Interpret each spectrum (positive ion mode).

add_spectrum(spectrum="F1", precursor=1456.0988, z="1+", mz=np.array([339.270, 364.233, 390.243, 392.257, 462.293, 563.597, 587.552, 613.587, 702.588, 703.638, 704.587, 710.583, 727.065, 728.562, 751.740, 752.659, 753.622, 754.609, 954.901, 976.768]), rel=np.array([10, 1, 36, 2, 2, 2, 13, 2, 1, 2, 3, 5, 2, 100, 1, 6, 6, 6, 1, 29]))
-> Best ion formula, uncertain: C82H157N2O14P2+. This ion alone may not settle the call. Much of the strong signal is not assigned to this ion. tR 3484 s.

add_spectrum(spectrum="F2", precursor=750.5359, mz=np.array([95.085, 107.085, 109.101, 120.966, 121.101, 123.116, 133.101, 135.116, 145.997, 147.116, 164.008, 184.073, 185.077, 186.077, 187.080, 265.252, 287.273, 305.283, 361.272, 364.259, 387.288, 412.257, 425.244, 441.236, 443.252, 459.247, 587.538, 609.519, 627.530, 707.497, 750.537]), rel=np.array([3, 1, 3, 19, 3, 1, 1, 2, 5, 1, 57, 37, 15, 15, 3, 3, 2, 8, 2, 1, 7, 5, 1, 14, 3, 2, 26, 24, 4, 100, 33]), assignment=["", "", "", "", "", "", "", "", "C2H6NNaO3P+", "", "C2H8NNaO4P+", "", "", "", "", "", "", "C21H37O+", "", "", "C25H39O3+", "C20H40NNaO4P+", "", "C21H39NaO6P+", "", "", "C39H71O3+", "C39H70NaO3+", "", "C39H73NaO7P+", "C41H78NNaO7P+ precursor"])
-> Ion formula C41H78NNaO7P+; adduct and structure open. A better scan would help confirm this. tR 3486 s.

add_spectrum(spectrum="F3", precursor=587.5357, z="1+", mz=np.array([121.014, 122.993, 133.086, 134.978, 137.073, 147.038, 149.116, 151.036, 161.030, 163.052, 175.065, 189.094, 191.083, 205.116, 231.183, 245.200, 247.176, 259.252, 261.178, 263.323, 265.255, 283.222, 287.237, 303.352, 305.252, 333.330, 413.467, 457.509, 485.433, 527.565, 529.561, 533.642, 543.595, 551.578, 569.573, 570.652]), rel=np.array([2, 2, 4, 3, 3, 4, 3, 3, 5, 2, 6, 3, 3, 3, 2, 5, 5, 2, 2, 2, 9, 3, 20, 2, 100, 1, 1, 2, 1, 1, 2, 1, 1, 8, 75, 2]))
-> Best ion formula, uncertain: C39H71O3+. A better scan would help confirm this. Much of the strong signal is not assigned to this ion. tR 3487 s.

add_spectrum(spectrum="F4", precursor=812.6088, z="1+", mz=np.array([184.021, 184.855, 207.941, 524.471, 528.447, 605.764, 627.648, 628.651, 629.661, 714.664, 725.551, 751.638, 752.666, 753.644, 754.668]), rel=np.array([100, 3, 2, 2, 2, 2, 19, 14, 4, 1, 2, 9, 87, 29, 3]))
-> Best ion formula, uncertain: C46H87NO8P+. tR 3492 s.

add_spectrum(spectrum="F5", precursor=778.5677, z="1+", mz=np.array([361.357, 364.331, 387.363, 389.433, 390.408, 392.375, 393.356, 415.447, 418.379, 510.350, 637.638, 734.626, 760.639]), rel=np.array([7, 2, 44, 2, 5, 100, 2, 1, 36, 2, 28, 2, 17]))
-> Ion formula C45H81NO7P+; adduct and structure open. A better scan would help confirm this. Much of the strong signal is not assigned to this ion. tR 3499 s.

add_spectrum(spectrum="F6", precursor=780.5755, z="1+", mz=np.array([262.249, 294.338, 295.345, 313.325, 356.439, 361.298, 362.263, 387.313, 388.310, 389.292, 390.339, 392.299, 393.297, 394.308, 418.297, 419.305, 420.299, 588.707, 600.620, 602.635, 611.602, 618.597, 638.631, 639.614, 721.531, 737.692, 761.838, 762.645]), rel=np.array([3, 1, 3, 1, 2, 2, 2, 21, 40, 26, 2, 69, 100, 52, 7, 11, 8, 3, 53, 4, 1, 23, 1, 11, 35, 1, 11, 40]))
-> Best ion formula, uncertain: C45H81NO7P+. What was isolated is the M+2 isotope of that ion. tR 3505 s.

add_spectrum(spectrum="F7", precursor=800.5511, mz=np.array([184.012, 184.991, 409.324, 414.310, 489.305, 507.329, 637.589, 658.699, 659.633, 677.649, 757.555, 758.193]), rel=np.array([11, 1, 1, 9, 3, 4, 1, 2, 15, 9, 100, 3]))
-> Best ion formula, uncertain: C45H80NNaO7P+. A better scan would help confirm this. tR 3513 s.

add_spectrum(spectrum="F8", precursor=702.5372, z="1+", mz=np.array([266.274, 311.289, 339.330, 364.298, 390.305, 392.324, 684.627]), rel=np.array([2, 1, 28, 100, 4, 7, 13]), assignment=["", "", "", "C26H38N+", "", "", ""])
-> Ion formula C39H77NO7P+; adduct and structure open. Class: Glycerophospholipids. A better scan would help confirm this. tR 3518 s.

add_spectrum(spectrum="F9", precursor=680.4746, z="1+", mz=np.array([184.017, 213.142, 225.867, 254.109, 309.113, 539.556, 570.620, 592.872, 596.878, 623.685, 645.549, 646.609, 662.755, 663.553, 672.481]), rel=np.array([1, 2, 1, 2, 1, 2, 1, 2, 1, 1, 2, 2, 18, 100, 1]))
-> Best ion formula, uncertain: C42H67NO4P+. This ion alone may not settle the call. Much of the strong signal is not assigned to this ion. tR 3527 s.

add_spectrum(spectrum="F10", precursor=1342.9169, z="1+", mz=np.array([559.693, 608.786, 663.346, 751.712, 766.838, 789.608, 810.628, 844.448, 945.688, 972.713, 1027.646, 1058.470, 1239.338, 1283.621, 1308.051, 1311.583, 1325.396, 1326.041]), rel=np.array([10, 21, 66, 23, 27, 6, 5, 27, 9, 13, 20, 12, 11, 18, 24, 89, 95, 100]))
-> Best ion formula, uncertain: C84H130NO8P2+. This ion alone may not settle the call. Much of the strong signal is not assigned to this ion. tR 3528 s.

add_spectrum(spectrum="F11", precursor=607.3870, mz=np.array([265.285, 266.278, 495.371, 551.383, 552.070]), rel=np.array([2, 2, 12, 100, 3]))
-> Best ion formula, uncertain: C38H56O4P+. A better scan would help confirm this. Much of the strong signal is not assigned to this ion. tR 3528 s.

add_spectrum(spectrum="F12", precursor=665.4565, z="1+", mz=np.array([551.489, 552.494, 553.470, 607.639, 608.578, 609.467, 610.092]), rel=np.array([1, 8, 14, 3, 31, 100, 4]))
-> Best ion formula, uncertain: C42H64O4P+. What was isolated is the M+2 isotope of that ion. tR 3530 s.

add_spectrum(spectrum="F13", precursor=551.3253, z="1+", mz=np.array([327.077, 383.140, 384.143, 439.202, 440.206, 495.264, 496.267, 551.327]), rel=np.array([4, 27, 1, 81, 4, 100, 7, 4]), assignment=["C18H16O4P+", "C22H24O4P+", "", "C26H32O4P+", "", "C30H40O4P+", "", "C34H48O4P+ precursor"])
-> [M+H]+ of C34H47O4P; best candidate, uncertain: bis(2,4-ditert-butylphenyl) phenyl phosphate, CC(C)(C)c1ccc(OP(=O)(Oc2ccccc2)Oc2ccc(C(C)(C)C)cc2C(C)(C)C)c(C(C)(C)C)c1. Class: Organic phosphoric acids and derivatives. tR 3530 s.
Structure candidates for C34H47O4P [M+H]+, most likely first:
  bis(2,4-ditert-butylphenyl) phenyl phosphate, CC(C)(C)c1ccc(OP(=O)(Oc2ccccc2)Oc2ccc(C(C)(C)C)cc2C(C)(C)C)c(C(C)(C)C)c1: 55%
  other: 45%

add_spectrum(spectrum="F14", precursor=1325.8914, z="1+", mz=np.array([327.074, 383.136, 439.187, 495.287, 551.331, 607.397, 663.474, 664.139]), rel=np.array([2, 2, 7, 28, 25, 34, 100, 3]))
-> Ion formula C84H127O8P2+; adduct and structure open. This ion alone may not settle the call. Much of the strong signal is not assigned to this ion. tR 3535 s.

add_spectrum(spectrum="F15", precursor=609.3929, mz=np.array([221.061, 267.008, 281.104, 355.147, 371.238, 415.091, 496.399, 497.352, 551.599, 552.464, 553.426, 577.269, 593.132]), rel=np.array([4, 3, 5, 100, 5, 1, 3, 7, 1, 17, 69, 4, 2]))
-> Best ion formula, uncertain: C38H56O4P+. What was isolated is the M+2 isotope of that ion. tR 3538 s.

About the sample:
Species: Homo sapiens
Instrument: LTQ Orbitrap Velos
Preparation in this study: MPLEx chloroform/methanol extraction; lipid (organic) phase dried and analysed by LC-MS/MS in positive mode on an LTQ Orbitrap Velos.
Material: Calu-3 2B4 cells
Treatment: MERS-CoV delta35 mutant infection
Time: 0 hours
Method: lipidomics, positive mode
Data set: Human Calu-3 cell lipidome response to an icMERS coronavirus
